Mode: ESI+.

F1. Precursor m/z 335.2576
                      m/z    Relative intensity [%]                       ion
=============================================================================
                   67.055                       100                   C5H7+
                   81.071                        92                   C6H9+
                  335.257                        88   C21H35O3+ (precursor)
                   93.070                        67                   C7H9+
                   95.086                        66                  C7H11+
                   79.055                        60                   C6H7+
                  109.102                        30                  C8H13+
                   91.055                        29                   C7H7+
                  107.086                        28                  C8H11+
                   55.055                        24                   C4H7+
                   57.034                        23                  C3H5O+
                   69.071                        21                   C5H9+
                  121.102                        21                  C9H13+
                  105.070                        16                   C8H9+
                  135.117                        16                 C10H15+
                  119.086                        15                  C9H11+
                  133.101                        12                 C10H13+
                  131.085                        11                 C10H11+
                  123.117                        10                  C9H15+
                  261.222                         8                C18H29O+
                  147.117                         7                 C11H15+
                   95.050                         7                  C6H7O+
Annotation: A weak lead: MG 18:3, C21H36O4, [M+H-H2O]+. Collision energy 27.5.

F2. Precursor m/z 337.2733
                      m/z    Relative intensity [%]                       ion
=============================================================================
                  337.273                       100   C21H37O3+ (precursor)
                   81.071                        86                   C6H9+
                   67.055                        81                   C5H7+
                   95.086                        70                  C7H11+
                   69.071                        43                   C5H9+
                   55.055                        35                   C4H7+
                  109.102                        30                  C8H13+
                   93.070                        22                   C7H9+
                   57.034                        22                  C3H5O+
                   79.055                        22                   C6H7+
                   83.086                        22                  C6H11+
                  107.086                        14                  C8H11+
                   91.055                        13                   C7H7+
                  123.117                        11                  C9H15+
                  105.070                        11                   C8H9+
                   97.102                        10                  C7H13+
                  121.101                        10                  C9H13+
                  119.086                         9                  C9H11+
                   57.071                         8                   C4H9+
                  245.226                         7                 C18H29+
                  263.237                         7                C18H31O+
                  133.101                         7                 C10H13+
Annotation: Probably MG 18:2, C21H38O4, as [M+H-H2O]+. Collision energy 27.5.

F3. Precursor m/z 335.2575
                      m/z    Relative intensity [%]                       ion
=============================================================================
                   67.055                       100                   C5H7+
                  335.257                        92   C21H35O3+ (precursor)
                   81.070                        78                   C6H9+
                   95.086                        64                  C7H11+
                   93.070                        50                   C7H9+
                   79.055                        47                   C6H7+
                   57.034                        29                  C3H5O+
                   55.055                        25                   C4H7+
                   69.071                        24                   C5H9+
                  109.101                        22                  C8H13+
                   91.055                        22                   C7H7+
                  107.086                        21                  C8H11+
                  121.101                        17                  C9H13+
                  105.070                        13                   C8H9+
                  135.117                        11                 C10H15+
                  119.086                        10                  C9H11+
                   83.086                         9                  C6H11+
                  123.117                         7                  C9H15+
                  133.101                         7                 C10H13+
                  131.086                         6                 C10H11+
                   95.050                         6                  C6H7O+
                  145.101                         5                 C11H13+
Annotation: A weak lead: MG 18:3, C21H36O4, [M+H-H2O]+. Collision energy 27.5.

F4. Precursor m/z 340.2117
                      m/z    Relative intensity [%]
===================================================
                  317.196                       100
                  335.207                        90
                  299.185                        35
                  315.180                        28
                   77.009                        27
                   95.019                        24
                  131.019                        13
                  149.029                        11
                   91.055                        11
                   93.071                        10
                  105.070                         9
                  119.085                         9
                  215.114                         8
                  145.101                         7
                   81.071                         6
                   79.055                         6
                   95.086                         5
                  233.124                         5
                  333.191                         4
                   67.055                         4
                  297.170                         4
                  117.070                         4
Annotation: Fragments with one fitting formula: 145.101 C11H13+, 119.085 C9H11+, 105.070 C8H9+, 95.086 C7H11+. Formula: undetermined. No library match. Collision energy 27.5.

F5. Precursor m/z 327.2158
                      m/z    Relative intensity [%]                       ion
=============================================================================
                   98.985                       100
                   81.070                        39                   C6H9+
                   67.055                        26                   C5H7+
                   93.070                        23                   C7H9+
                  105.070                        22                   C8H9+
                   95.086                        22                  C7H11+
                   91.055                        22                   C7H7+
                  121.101                        21                  C9H13+
                   79.055                        19                   C6H7+
                   69.071                        18                   C5H9+
                  107.086                        18                  C8H11+
                   55.055                        17                   C4H7+
                  291.195                        15               C18H27O3+
                  133.101                        15                 C10H13+
                  119.086                        14                  C9H11+
                   95.050                        12                  C6H7O+
                   99.081                        12                 C6H11O+
                   83.086                        12                  C6H11+
                  111.081                        10                 C7H11O+
                  131.085                        10                 C10H11+
                  174.992                         9
                  149.096                         9                C10H13O+
Annotation: C18H31O5+; most likely C18H30O5 as [M+H]+. No structure assigned. Collision energy 27.5.

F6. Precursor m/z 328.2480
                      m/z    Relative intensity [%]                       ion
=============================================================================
                   98.985                       100
                  107.086                        40                  C8H11+
                  189.112                        39                C9H17O4+
                   97.102                        38                  C7H13+
                  125.096                        35                 C8H13O+
                  275.201                        32               C18H27O2+
                   55.055                        29                   C4H7+
                  190.954                        24
                   69.071                        24                   C5H9+
                   83.086                        21                  C6H11+
                   67.055                        20                   C5H7+
                  208.964                        20
                   81.070                        20                   C6H9+
                   79.055                        18                   C6H7+
                  232.964                        17
                  250.975                        16
                   91.055                        15                   C7H7+
                  105.070                        15                   C8H9+
                   93.070                        13                   C7H9+
                   95.086                        11                  C7H11+
                  121.102                         8                  C9H13+
                  115.058                         7
Annotation: Composition C18H34NO4+; not identified further. Collision energy 27.5.

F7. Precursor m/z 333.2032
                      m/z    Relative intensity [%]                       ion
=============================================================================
                  333.203                       100 C18H30NaO4+ (precursor)
                  315.193                         8             C18H28NaO3+
                  247.129                         3
                  121.101                         2                  C9H13+
                  149.097                         2                C10H13O+
                   91.055                         1                   C7H7+
                  109.101                         1                  C8H13+
                   77.009                         1
                   93.070                         1                   C7H9+
                  105.070                         1                   C8H9+
                  257.123                         1
                   81.071                         1                   C6H9+
                   95.019                         1
                  119.085                         1                  C9H11+
                  133.101                         1                 C10H13+
                  160.164                         1
                   55.055                         1                   C4H7+
                   79.055                         1                   C6H7+
                  107.086                         1                  C8H11+
                  273.999                         1
Annotation: Ion formula probably C18H30NaO4+. Collision energy 27.5.

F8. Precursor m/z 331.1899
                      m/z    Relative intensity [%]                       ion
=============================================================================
                  175.075                       100               C11H11O2+
                   98.984                        27
                   81.034                        15                  C5H5O+
                  187.148                        13                 C14H19+
                  203.143                        11                C14H19O+
                  145.101                        10                 C11H13+
                  231.137                        10               C15H19O2+
                   91.055                         9                   C7H7+
                  119.085                         9                  C9H11+
                  137.060                         9                 C8H9O2+
                  133.065                         9                  C9H9O+
                  189.128                         7                C13H17O+
                  107.086                         7                  C8H11+
                  109.029                         7                 C6H5O2+
                  149.096                         7                C10H13O+
                  105.070                         7                   C8H9+
                  135.081                         7                 C9H11O+
                  131.086                         6                 C10H11+
                   56.966                         6
                   95.050                         6                  C6H7O+
                   69.070                         5                   C5H9+
                   79.055                         5                   C6H7+
Annotation: C20H27O4+; most likely C20H26O4 as [M+H]+. No structure assigned. Collision energy 27.5.

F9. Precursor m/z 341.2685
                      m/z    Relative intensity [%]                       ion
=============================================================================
                   81.070                       100                   C6H9+
                   69.071                        78                   C5H9+
                   95.086                        72                  C7H11+
                   93.070                        64                   C7H9+
                  121.101                        50                  C9H13+
                  109.102                        48                  C8H13+
                  123.117                        46                  C9H15+
                  107.086                        46                  C8H11+
                  105.070                        41                   C8H9+
                   67.055                        40                   C5H7+
                   55.055                        31                   C4H7+
                  119.086                        28                  C9H11+
                  135.117                        28                 C10H15+
                   79.055                        25                   C6H7+
                  305.248                        25               C20H33O2+
                   83.086                        22                  C6H11+
                  178.123                        21
                   69.034                        21                  C4H5O+
                  133.102                        21                 C10H13+
                  139.112                        20                 C9H15O+
                   97.102                        20                  C7H13+
                  179.126                        19
Annotation: C20H37O4+; most likely C20H36O4 as [M+H]+. No structure assigned. Collision energy 27.5.

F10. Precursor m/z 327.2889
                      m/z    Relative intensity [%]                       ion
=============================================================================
                   81.070                       100                   C6H9+
                   69.071                        86                   C5H9+
                   95.086                        75                  C7H11+
                   98.985                        54
                  123.117                        39                  C9H15+
                  111.081                        38                 C7H11O+
                  107.086                        32                  C8H11+
                   93.070                        32                   C7H9+
                  109.101                        31                  C8H13+
                   67.055                        30                   C5H7+
                   85.065                        29                  C5H9O+
                  149.132                        29                 C11H17+
                   83.086                        27                  C6H11+
                   55.055                        22                   C4H7+
                  309.279                        20               C20H37O2+
                  121.101                        17                  C9H13+
                  137.132                        16                 C10H17+
                   99.081                        16                 C6H11O+
                  135.117                        14                 C10H15+
                  111.117                        14                  C8H15+
                   57.071                        12                   C4H9+
                  153.127                        12                C10H17O+
Annotation: C20H39O3+; most likely C20H38O3 as [M+H]+. No structure assigned. Collision energy 27.5.

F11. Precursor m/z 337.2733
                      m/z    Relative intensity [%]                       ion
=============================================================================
                  151.112                       100                C10H15O+
                   81.070                       100                   C6H9+
                   95.086                        64                  C7H11+
                  337.273                        60   C21H37O3+ (precursor)
                   69.071                        59                   C5H9+
                  319.263                        56               C21H35O2+
                   93.070                        53                   C7H9+
                  107.086                        52                  C8H11+
                  109.101                        47                  C8H13+
                   83.086                        42                  C6H11+
                  133.101                        40                 C10H13+
                  135.117                        31                 C10H15+
                  105.070                        29                   C8H9+
                   67.055                        29                   C5H7+
                  123.117                        25                  C9H15+
                  121.101                        23                  C9H13+
                  127.075                        23                C7H11O2+
                   55.055                        22                   C4H7+
                  109.065                        21                  C7H9O+
                  207.138                        21               C13H19O2+
                  149.132                        20                 C11H17+
                   79.055                        20                   C6H7+
Annotation: A weak lead: MG 18:2, C21H38O4, [M+H-H2O]+. Collision energy 27.5.

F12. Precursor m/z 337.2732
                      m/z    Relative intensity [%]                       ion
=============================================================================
                  151.112                       100                C10H15O+
                   81.070                        85                   C6H9+
                  337.273                        68   C21H37O3+ (precursor)
                   69.071                        58                   C5H9+
                   95.086                        58                  C7H11+
                  319.262                        57               C21H35O2+
                  107.086                        50                  C8H11+
                  109.101                        49                  C8H13+
                   93.070                        48                   C7H9+
                  133.101                        39                 C10H13+
                   83.086                        37                  C6H11+
                  135.117                        29                 C10H15+
                   67.055                        26                   C5H7+
                  105.070                        25                   C8H9+
                  109.065                        24                  C7H9O+
                  123.117                        24                  C9H15+
                   55.055                        23                   C4H7+
                  121.101                        21                  C9H13+
                  207.138                        21               C13H19O2+
                  149.132                        20                 C11H17+
                  127.075                        19                C7H11O2+
                  147.117                        19                 C11H15+
Annotation: A weak lead: MG 18:2, C21H38O4, [M+H-H2O]+. Collision energy 27.5.

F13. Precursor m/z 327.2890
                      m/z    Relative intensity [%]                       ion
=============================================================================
                   98.985                       100
                   95.086                        62                  C7H11+
                   81.070                        50                   C6H9+
                  111.081                        33                 C7H11O+
                   69.071                        33                   C5H9+
                   67.055                        26                   C5H7+
                   93.070                        23                   C7H9+
                   83.086                        22                  C6H11+
                  109.102                        22                  C8H13+
                  107.086                        20                  C8H11+
                  149.132                        20                 C11H17+
                   55.055                        20                   C4H7+
                  123.117                        19                  C9H15+
                  309.279                        14               C20H37O2+
                  121.101                        13                  C9H13+
                  174.992                        12
                   79.055                         9                   C6H7+
                  105.070                         9                   C8H9+
                  137.132                         9                 C10H17+
                  167.143                         9                C11H19O+
                  190.954                         9
                   57.071                         8                   C4H9+
Annotation: C20H39O3+; most likely C20H38O3 as [M+H]+. No structure assigned. Collision energy 27.5.

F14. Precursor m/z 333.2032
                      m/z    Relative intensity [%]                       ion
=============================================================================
                  333.203                       100 C18H30NaO4+ (precursor)
                  195.100                         6              C9H16NaO3+
                   81.071                         4                   C6H9+
                  241.092                         3
                  242.099                         2
                  149.097                         2                C10H13O+
                  231.108                         2
                   67.055                         2                   C5H7+
                  111.081                         2                 C7H11O+
                   91.055                         2                   C7H7+
                  109.101                         2                  C8H13+
                   93.070                         2                   C7H9+
                  121.102                         2                  C9H13+
                   79.055                         2                   C6H7+
                  235.130                         2             C12H20NaO3+
                  119.086                         1                  C9H11+
                  137.096                         1                 C9H13O+
                  315.193                         1             C18H28NaO3+
                  213.097                         1
                  219.109                         1
                  133.101                         1                 C10H13+
                  177.091                         1               C11H13O2+
Annotation: Ion formula probably C18H30NaO4+. Collision energy 27.5.

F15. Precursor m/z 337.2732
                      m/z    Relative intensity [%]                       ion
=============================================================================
                  151.112                       100                C10H15O+
                   81.070                        92                   C6H9+
                  337.273                        62   C21H37O3+ (precursor)
                   95.086                        57                  C7H11+
                  319.263                        56               C21H35O2+
                   69.071                        55                   C5H9+
                   93.070                        51                   C7H9+
                  107.086                        50                  C8H11+
                  109.101                        46                  C8H13+
                  133.101                        44                 C10H13+
                   83.086                        39                  C6H11+
                  105.070                        29                   C8H9+
                   67.055                        29                   C5H7+
                  135.117                        27                 C10H15+
                  109.065                        25                  C7H9O+
                  123.117                        24                  C9H15+
                  121.101                        23                  C9H13+
                  127.075                        22                C7H11O2+
                   55.055                        22                   C4H7+
                  207.138                        20               C13H19O2+
                  149.132                        19                 C11H17+
                   79.055                        19                   C6H7+
Annotation: A weak lead: FA 21:3;O, C21H36O3, [M+H]+. Collision energy 27.5.

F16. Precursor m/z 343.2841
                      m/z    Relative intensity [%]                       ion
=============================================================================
                   81.070                       100                   C6H9+
                   95.086                        64                  C7H11+
                   69.071                        56                   C5H9+
                  123.117                        51                  C9H15+
                   93.070                        35                   C7H9+
                  109.101                        34                  C8H13+
                  107.086                        33                  C8H11+
                   67.055                        30                   C5H7+
                  307.263                        27               C20H35O2+
                  153.127                        25                C10H17O+
                  121.101                        23                  C9H13+
                  111.081                        22                 C7H11O+
                   55.055                        22                   C4H7+
                   85.065                        21                  C5H9O+
                  135.117                        21                 C10H15+
                  105.070                        20                   C8H9+
                   79.055                        19                   C6H7+
                   83.086                        17                  C6H11+
                   91.055                        14                   C7H7+
                  119.086                        13                  C9H11+
                   99.081                        13                 C6H11O+
                  133.101                        13                 C10H13+
Annotation: C20H39O4+; most likely C20H38O4 as [M+H]+. No structure assigned. Collision energy 27.5.

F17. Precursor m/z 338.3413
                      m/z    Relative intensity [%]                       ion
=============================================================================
                  256.263                       100               C16H34NO+
                  338.341                        92   C22H44NO+ (precursor)
                  134.096                        36
                   88.076                        21                C4H10NO+
                   57.071                        13                   C4H9+
                  102.092                        11                C5H12NO+
                   55.055                        11                   C4H7+
                   83.086                         7                  C6H11+
                   74.061                         6                 C3H8NO+
                   71.086                         6                  C5H11+
                   69.071                         5                   C5H9+
                  267.196                         5
                   70.093                         3
                  116.107                         3
                  257.267                         3
                   97.101                         2
                  266.188                         2
                   70.089                         2
                  297.289                         2
                   67.055                         2
Annotation: C22H44NO+; most likely C22H43NO as [M+H]+. No structure assigned. Collision energy 27.5.
Chance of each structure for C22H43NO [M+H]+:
N-cyclohexylhexadecanamide, CCCCCCCCCCCCCCCC(=O)NC1CCCCC1, p=0.49
none of these, p=0.51

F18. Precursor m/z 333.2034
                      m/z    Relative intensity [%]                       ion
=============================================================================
                  333.203                       100 C18H30NaO4+ (precursor)
                  121.101                         5                  C9H13+
                  149.096                         3                C10H13O+
                   67.055                         2                   C5H7+
                  107.086                         2                  C8H11+
                  133.101                         2                 C10H13+
                  109.101                         2                  C8H13+
                   93.070                         2                   C7H9+
                   56.966                         2
                   91.055                         2                   C7H7+
                  105.070                         2                   C8H9+
                  119.086                         2                  C9H11+
                   79.055                         2                   C6H7+
                   81.070                         2                   C6H9+
                  137.096                         1                 C9H13O+
                  243.145                         1
                  315.194                         1
                   95.086                         1                  C7H11+
                  116.986                         1
                  131.085                         1                 C10H11+
                  159.117                         1                 C12H15+
                   81.034                         1                  C5H5O+
Annotation: Ion formula probably C18H30NaO4+. Collision energy 27.5.

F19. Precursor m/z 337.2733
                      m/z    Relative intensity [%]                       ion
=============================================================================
                  337.273                       100   C21H37O3+ (precursor)
                   67.055                        95                   C5H7+
                   81.070                        90                   C6H9+
                   95.086                        66                  C7H11+
                   69.071                        57                   C5H9+
                   55.055                        43                   C4H7+
                   57.034                        28                  C3H5O+
                   83.086                        26                  C6H11+
                   79.055                        26                   C6H7+
                  109.101                        24                  C8H13+
                   93.070                        23                   C7H9+
                   91.055                        16                   C7H7+
                   97.102                        13                  C7H13+
                  107.086                        13                  C8H11+
                  105.070                        11                   C8H9+
                  123.117                        11                  C9H15+
                  121.101                        10                  C9H13+
                  119.086                         9                  C9H11+
                  133.101                         9                 C10H13+
                  147.117                         6                 C11H15+
                  135.117                         6                 C10H15+
                   57.071                         6                   C4H9+
Annotation: Probably MG 18:2, C21H38O4, as [M+H-H2O]+. Collision energy 27.5.

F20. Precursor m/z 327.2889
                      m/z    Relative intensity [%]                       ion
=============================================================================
                   81.070                       100                   C6H9+
                   69.071                        78                   C5H9+
                   98.985                        73
                   95.086                        70                  C7H11+
                   85.065                        40                  C5H9O+
                  109.101                        38                  C8H13+
                  123.117                        35                  C9H15+
                  107.086                        35                  C8H11+
                   93.070                        32                   C7H9+
                  149.132                        30                 C11H17+
                   67.055                        28                   C5H7+
                   55.055                        23                   C4H7+
                  111.081                        23                 C7H11O+
                  121.101                        21                  C9H13+
                   83.086                        21                  C6H11+
                   99.081                        21                 C6H11O+
                  309.278                        20               C20H37O2+
                   79.055                        17                   C6H7+
                  137.132                        17                 C10H17+
                  135.117                        15                 C10H15+
                  105.070                        14                   C8H9+
                  111.117                        13                  C8H15+
Annotation: C20H39O3+; most likely C20H38O3 as [M+H]+. No structure assigned. Collision energy 27.5.

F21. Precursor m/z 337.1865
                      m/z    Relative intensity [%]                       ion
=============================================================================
                  337.187                       100 C16H25N4O4+ (precursor)
                  207.065                        96               C11H11O4+
                  175.039                        62                C10H7O3+
                  119.049                        35                  C8H7O+
                  147.044                        35                 C9H7O2+
                   91.055                        16                   C7H7+
                  114.103                        16                C5H12N3+
                  320.161                        10             C16H22N3O4+
                   72.081                         8                 C4H10N+
                  131.129                         6                C5H15N4+
                  115.087                         5               C5H11N2O+
                  278.139                         3
                  179.070                         3
                   60.056                         3
                  157.040                         3
                  157.108                         2
                  277.155                         2
                  208.069                         2
Annotation: [M+H]+ of C16H24N4O4; best candidate, uncertain: Sinapoylagmatine, COc1cc(C=CC(=O)NCCCCN=C(N)N)cc(OC)c1O. Likely class: Cinnamic acids and derivatives. Collision energy 27.5.
Chance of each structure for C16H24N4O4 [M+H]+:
Sinapoylagmatine, COc1cc(C=CC(=O)NCCCCN=C(N)N)cc(OC)c1O, p=0.64
none of these, p=0.36

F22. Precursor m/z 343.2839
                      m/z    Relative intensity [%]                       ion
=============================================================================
                   93.070                       100                   C7H9+
                   81.071                        58                   C6H9+
                   95.086                        57                  C7H11+
                   69.071                        47                   C5H9+
                  111.081                        46                 C7H11O+
                   95.049                        33                  C6H7O+
                  121.101                        33                  C9H13+
                   67.055                        26                   C5H7+
                   83.086                        26                  C6H11+
                  123.117                        24                  C9H15+
                   55.055                        23                   C4H7+
                  107.086                        23                  C8H11+
                  149.132                        22                 C11H17+
                  109.102                        20                  C8H13+
                  307.263                        19               C20H35O2+
                   91.055                        19                   C7H7+
                   79.055                        19                   C6H7+
                  119.086                        16                  C9H11+
                  105.070                        15                   C8H9+
                  109.065                        14                  C7H9O+
                   85.065                        12                  C5H9O+
                  137.132                        10                 C10H17+
Annotation: C20H39O4+; most likely C20H38O4 as [M+H]+. No structure assigned. Collision energy 27.5.
